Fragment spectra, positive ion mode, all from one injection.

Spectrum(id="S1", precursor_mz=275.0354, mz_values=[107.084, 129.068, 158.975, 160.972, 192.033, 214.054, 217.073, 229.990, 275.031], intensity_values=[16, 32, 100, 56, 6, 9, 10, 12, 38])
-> Reads as inorganic or metal-containing ion. (p = 0.80). Retention 4.3 min.

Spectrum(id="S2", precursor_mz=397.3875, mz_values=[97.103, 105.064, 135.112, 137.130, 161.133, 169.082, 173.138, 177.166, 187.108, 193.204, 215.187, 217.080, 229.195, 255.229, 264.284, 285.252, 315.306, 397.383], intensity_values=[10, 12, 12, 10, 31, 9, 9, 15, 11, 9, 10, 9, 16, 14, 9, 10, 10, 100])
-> Small ions: 161.133 C12H17+, 135.112 C5H15N2O2+. Retention 8.2 min.

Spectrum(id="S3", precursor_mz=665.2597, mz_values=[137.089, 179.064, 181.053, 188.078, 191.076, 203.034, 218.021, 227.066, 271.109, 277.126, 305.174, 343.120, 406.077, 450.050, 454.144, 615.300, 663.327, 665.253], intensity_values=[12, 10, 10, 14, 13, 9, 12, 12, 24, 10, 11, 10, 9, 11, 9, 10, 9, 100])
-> The ion is C34H42NaO12+. This ion alone may not settle the call. Retention 4.2 min.

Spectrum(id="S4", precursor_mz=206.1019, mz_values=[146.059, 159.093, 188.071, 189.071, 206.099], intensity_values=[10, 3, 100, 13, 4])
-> [M+H]+ of C11H12N2O2; best candidate, uncertain: Tryptophan, NC(Cc1c[nH]c2ccccc12)C(=O)O. The selected precursor is its M+1 isotope peak. (p = 0.53). Retention 1.8 min.

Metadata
Species: Homo sapiens
MS platform: maXis
Preparation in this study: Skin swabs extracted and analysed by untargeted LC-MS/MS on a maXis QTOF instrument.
Material: skin swab
Clinical group: healthy
Data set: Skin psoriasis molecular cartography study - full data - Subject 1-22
Keywords: Skin, Psoriasis
Repository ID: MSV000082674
